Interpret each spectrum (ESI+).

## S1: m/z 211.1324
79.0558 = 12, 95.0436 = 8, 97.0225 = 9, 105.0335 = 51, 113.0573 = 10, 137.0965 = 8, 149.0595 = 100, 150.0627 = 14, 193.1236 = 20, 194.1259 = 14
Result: Likely formula C12H18O3 ([M+H]+, ion C12H19O3+). A better scan would help confirm this. Estimated probability 0.75. RT = 223 s.
Assigned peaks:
m/z 105.0335 C7H5O+ (loss of C5H14O2)
m/z 137.0965 C9H13O+ (loss of C3H6O2)
m/z 149.0595 C9H9O2+ (loss of C3H10O)
Chance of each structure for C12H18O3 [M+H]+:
0.09 Jasmonic acid, CCC=CCC1C(=O)CCC1CC(=O)O
0.05 Polisin B, CC1=CCC(C2(C)CCC(=O)O2)CC1O
0.86 none of these

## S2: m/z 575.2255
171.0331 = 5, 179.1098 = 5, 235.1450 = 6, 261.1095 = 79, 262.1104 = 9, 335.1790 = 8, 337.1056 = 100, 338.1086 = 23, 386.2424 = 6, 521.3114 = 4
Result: Ion formula probably C31H36NaO9+. Estimated probability 0.60. RT = 217 s.
Assigned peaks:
m/z 261.1095 C13H18NaO4+
m/z 335.1790 C26H23+
m/z 337.1056 C20H17O5+

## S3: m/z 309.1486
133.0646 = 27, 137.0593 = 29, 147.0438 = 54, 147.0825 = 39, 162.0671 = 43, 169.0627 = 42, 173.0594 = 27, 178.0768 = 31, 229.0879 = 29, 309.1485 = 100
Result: Ion formula probably C20H21O3+. RT = 246 s

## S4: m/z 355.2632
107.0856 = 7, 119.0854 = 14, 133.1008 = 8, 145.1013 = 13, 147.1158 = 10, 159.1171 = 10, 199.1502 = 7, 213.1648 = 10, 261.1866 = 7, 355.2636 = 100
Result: Likely formula C24H38O4 ([M+H-2H2O]+, ion C24H35O2+). Likely class: Steroids and steroid derivatives. Estimated probability 0.84. RT = 235 s.
Assigned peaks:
m/z 107.0856 C8H11+
m/z 119.0854 C9H11+
m/z 133.1008 C10H13+
m/z 145.1013 C11H13+
m/z 147.1158 C11H15+
m/z 159.1171 C12H15+ (loss of C12H20O2)
m/z 355.2636 C24H35O2+ (precursor)
Chance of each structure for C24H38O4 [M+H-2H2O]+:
0.13 CC(CCC(=O)O)C1CCC2C3C(O)CC4CCC=CC4(C)C3CC(O)C12C
0.13 Apocholic acid, CC(CCC(=O)O)C1CCC2=C3CCC4CC(O)CCC4(C)C3CC(O)C21C
0.74 none of these

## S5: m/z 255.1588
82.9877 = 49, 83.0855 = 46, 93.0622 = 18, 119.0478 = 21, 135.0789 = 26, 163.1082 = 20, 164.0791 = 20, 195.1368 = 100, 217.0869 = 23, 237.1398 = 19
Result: Ion formula probably C14H23O4+. A better scan would help confirm this. Some main peaks are unassigned, so the spectrum may be mixed. RT = 232 s

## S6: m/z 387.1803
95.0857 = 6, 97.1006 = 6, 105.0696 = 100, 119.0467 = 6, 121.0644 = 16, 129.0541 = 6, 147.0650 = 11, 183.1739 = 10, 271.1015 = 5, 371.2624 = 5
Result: Likely formula C22H26O6 ([M+H]+, ion C22H27O6+). Estimated probability 0.88. RT = 241 s.
Assigned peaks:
m/z 95.0857 C7H11+
m/z 97.1006 C7H13+
m/z 105.0696 C8H9+
m/z 121.0644 C8H9O+
m/z 129.0541 C6H9O3+
m/z 147.0650 C6H11O4+
Chance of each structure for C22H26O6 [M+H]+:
0.43 Cc1ccc(C2OC3COC(c4ccc(C)cc4)OC3C(C(O)CO)O2)cc1
0.57 none of these

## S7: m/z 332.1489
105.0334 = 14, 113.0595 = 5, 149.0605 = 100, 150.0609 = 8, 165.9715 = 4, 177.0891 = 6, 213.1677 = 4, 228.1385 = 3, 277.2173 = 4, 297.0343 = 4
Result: Composition C18H22NO5+; not identified further. A better scan would help confirm this. RT = 228 s

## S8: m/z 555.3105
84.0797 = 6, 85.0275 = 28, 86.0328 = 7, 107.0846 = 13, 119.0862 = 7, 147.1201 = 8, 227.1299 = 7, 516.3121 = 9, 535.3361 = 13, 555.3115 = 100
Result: No confident match or formula. RT = 232 s

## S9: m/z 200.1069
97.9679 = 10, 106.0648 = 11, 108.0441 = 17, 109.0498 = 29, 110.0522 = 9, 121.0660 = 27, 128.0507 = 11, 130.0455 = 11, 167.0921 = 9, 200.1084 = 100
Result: Fragments with one fitting formula: 108.0441 C6H6NO+, 106.0648 C7H8N+. RT = 238 s

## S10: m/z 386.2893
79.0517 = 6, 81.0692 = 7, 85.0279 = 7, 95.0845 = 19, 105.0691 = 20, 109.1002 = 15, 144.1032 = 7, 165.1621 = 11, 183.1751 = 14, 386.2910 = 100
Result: Ion formula probably C21H40NO5+. A better scan would help confirm this. RT = 239 s

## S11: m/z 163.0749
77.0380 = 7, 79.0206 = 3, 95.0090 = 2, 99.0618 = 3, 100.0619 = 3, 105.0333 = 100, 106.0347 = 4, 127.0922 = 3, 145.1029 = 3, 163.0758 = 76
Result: Likely formula C10H10O2 ([M+H]+, ion C10H11O2+). A better scan would help confirm this. Estimated probability 0.91. RT = 207 s.
Assigned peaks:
m/z 77.0380 C6H5+ (loss of C4H6O2)
m/z 105.0333 C7H5O+ (loss of C3H6O)
m/z 163.0758 C10H11O2+ (precursor)
Chance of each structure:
0.12 CC(C)C(=O)c1ccc(O)c(O)c1 as [M+H-H2O]+
0.08 Benzoylacetone, CC(=O)CC(=O)c1ccccc1 as [M+H]+
0.06 Allyl benzoate, C=CCOC(=O)c1ccccc1 as [M+H]+
0.74 none of these

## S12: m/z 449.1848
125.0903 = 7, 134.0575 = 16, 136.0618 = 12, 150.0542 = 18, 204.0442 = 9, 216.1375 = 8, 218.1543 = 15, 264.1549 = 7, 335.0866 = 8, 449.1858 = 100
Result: Likely formula C21H28N4O5S ([M+H]+, ion C21H29N4O5S+). A better scan would help confirm this. Estimated probability 0.75. RT = 225 s.
Assigned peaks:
m/z 150.0542 C8H8NO2+
m/z 216.1375 C14H18NO+
m/z 218.1543 C14H20NO+
m/z 264.1549 C10H22N3O5+ (loss of C11H7NS)
m/z 449.1858 C21H29N4O5S+ (precursor)

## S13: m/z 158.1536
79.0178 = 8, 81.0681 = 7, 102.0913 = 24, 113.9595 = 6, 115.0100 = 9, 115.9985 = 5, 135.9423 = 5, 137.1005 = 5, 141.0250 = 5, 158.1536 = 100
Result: Composition C9H20NO+; not identified further. A better scan would help confirm this. RT = 229 s

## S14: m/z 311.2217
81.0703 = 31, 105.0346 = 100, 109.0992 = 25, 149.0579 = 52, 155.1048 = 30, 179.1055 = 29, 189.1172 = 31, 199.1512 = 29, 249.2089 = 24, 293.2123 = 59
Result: Ion formula probably C18H31O4+. Some main peaks are unassigned, so the spectrum may be mixed. RT = 226 s

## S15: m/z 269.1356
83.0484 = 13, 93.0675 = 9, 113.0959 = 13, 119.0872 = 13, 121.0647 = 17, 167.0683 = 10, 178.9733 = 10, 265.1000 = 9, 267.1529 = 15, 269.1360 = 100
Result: Ion formula probably C12H22NaO5+. This ion alone may not settle the call. RT = 247 s

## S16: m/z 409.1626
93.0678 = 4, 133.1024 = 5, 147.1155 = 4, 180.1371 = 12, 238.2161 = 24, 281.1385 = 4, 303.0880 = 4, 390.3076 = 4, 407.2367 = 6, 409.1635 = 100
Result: Ion formula probably C22H26NaO6+. A better scan would help confirm this. RT = 245 s

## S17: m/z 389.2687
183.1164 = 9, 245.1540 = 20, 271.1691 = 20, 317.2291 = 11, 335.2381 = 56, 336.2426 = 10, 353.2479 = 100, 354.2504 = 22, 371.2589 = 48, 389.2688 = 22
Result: Composition C24H37O4+; not identified further. RT = 219 s

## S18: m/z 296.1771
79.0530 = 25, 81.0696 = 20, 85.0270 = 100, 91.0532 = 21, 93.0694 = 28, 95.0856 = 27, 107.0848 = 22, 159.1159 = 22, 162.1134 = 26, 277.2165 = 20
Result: Fragments with one fitting formula: 95.0856 C7H11+, 93.0694 C7H9+, 81.0696 C6H9+. RT = 237 s

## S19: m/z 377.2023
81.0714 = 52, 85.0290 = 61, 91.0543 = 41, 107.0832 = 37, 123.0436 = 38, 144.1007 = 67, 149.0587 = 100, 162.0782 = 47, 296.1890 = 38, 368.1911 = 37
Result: Fragments with one fitting formula: 123.0436 C7H7O2+, 91.0543 C7H7+. Commonly read as 91.0543 (benzyl or tropylium), though other structures fit. RT = 228 s

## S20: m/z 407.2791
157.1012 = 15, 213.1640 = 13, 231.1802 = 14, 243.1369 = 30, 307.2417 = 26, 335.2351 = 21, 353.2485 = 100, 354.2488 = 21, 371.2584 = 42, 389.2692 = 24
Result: [M+H]+ of C24H38O5; best candidate, uncertain: 3-alpha-7-beta-12-keto, CC(CCC(=O)O)C1CCC2C3C(O)CC4CC(O)CCC4(C)C3CC(=O)C12C. RT = 221 s

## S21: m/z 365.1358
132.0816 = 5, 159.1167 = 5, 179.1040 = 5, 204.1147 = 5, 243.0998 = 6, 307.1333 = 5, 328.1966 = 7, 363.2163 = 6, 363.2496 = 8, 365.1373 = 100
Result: Ion formula probably C20H22NaO5+. A better scan would help confirm this. RT = 232 s

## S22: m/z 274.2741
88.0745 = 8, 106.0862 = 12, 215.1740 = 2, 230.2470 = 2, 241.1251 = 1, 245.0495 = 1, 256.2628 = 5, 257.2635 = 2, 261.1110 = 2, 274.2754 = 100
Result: Mass differences fit H2O to 256.2628. Fragments with one fitting formula: 106.0862 C4H12NO2+. RT = 234 s

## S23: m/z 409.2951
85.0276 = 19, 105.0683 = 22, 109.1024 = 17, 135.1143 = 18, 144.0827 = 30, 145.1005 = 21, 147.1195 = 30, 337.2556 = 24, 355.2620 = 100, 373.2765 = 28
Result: Ion formula probably C24H41O5+. RT = 230 s

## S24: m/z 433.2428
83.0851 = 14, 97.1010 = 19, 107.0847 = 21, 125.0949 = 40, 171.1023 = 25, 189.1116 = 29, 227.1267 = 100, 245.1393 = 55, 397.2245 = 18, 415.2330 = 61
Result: Ion formula probably C21H37O9+. This ion alone may not settle the call. Estimated probability 0.55. RT = 219 s.
Assigned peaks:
m/z 83.0851 C6H11+
m/z 97.1010 C7H13+
m/z 107.0847 C8H11+
m/z 125.0949 C8H13O+
m/z 189.1116 C9H17O4+
m/z 227.1267 C12H19O4+
m/z 415.2330 C21H35O8+ (loss of H2O)

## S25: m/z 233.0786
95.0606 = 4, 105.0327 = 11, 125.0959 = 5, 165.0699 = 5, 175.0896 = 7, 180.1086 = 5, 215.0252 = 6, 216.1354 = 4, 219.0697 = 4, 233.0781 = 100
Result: Ion formula probably C11H14NaO4+. A better scan would help confirm this. RT = 223 s

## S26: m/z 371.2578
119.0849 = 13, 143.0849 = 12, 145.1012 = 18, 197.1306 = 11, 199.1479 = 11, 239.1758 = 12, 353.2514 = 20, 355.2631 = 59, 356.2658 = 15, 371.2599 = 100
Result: Fragments with one fitting formula: 145.1012 C11H13+, 143.0849 C11H11+, 119.0849 C9H11+. RT = 234 s

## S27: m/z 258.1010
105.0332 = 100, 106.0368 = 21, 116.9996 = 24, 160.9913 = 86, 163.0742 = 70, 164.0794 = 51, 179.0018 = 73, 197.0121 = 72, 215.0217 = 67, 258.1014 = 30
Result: Likely calcium adduct ion: CaC10H20NO4+. Estimated probability 0.52. RT = 214 s

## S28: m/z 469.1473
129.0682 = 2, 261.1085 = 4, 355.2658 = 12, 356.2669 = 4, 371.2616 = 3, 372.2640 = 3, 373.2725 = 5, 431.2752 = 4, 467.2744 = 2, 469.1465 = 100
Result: Composition C23H26NaO9+; not identified further. This ion alone may not settle the call. RT = 236 s

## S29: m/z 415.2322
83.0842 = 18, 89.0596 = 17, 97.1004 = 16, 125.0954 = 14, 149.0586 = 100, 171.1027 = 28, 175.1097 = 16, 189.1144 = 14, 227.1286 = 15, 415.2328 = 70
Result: Ion formula probably C21H35O8+. A better scan would help confirm this. Estimated probability 0.77. RT = 217 s.
Assigned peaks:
m/z 89.0596 C4H9O2+
m/z 97.1004 C7H13+
m/z 125.0954 C8H13O+
m/z 149.0586 C9H9O2+
m/z 415.2328 C21H35O8+ (precursor)

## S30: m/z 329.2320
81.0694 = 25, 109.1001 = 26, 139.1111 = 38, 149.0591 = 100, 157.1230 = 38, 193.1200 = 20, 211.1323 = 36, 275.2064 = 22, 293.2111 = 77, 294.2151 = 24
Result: Composition C18H33O5+; not identified further. A better scan would help confirm this. Estimated probability 0.97. RT = 224 s.
Assigned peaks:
m/z 81.0694 C6H9+
m/z 109.1001 C8H13+
m/z 139.1111 C9H15O+ (loss of C9H18O4)
m/z 149.0591 C9H9O2+ (loss of C9H24O3)
m/z 157.1230 C9H17O2+ (loss of C9H16O3)
m/z 211.1323 C12H19O3+ (loss of C6H14O2)
m/z 293.2111 C18H29O3+ (loss of 2 H2O)

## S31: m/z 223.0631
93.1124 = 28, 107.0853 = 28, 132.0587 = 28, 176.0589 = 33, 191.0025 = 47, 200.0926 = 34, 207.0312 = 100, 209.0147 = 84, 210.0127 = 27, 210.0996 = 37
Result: Fragments with one fitting formula: 107.0853 C8H11+. RT = 230 s

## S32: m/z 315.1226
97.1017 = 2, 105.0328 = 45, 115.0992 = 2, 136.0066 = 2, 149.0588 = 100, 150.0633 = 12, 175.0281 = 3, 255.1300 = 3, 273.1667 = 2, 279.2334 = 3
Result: [M+H]+ of C18H18O5; a weak lead is Diethylene glycol dibenzoate, O=C(OCCOCCOC(=O)c1ccccc1)c1ccccc1 or something close to it. A better scan would help confirm this. Estimated probability 0.69. RT = 238 s.
Assigned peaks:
m/z 105.0328 C7H5O+
m/z 149.0588 C9H9O2+ (loss of C9H10O3)
Chance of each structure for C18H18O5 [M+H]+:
0.38 Diethylene glycol dibenzoate, O=C(OCCOCCOC(=O)c1ccccc1)c1ccccc1
0.62 none of these

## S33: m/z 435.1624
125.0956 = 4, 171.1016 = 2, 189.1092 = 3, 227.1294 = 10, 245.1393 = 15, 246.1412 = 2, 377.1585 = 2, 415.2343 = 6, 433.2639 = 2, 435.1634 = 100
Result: Fragments with one fitting formula: 171.1016 C9H15O3+, 125.0956 C8H13O+. RT = 218 s

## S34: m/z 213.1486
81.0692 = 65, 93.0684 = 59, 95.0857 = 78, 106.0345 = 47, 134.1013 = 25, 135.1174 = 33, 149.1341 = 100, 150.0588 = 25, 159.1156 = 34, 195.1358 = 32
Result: Composition C12H21O3+; not identified further. Some main peaks are unassigned, so the spectrum may be mixed. RT = 211 s

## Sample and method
Species: Homo sapiens
MS platform: maXis
Study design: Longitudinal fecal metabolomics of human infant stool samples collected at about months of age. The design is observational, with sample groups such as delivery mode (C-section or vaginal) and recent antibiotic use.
Material: stool
Extract: 90% EtOH
Clinical group: born by C-section
Treatment: antibiotic use within <1 week
Study: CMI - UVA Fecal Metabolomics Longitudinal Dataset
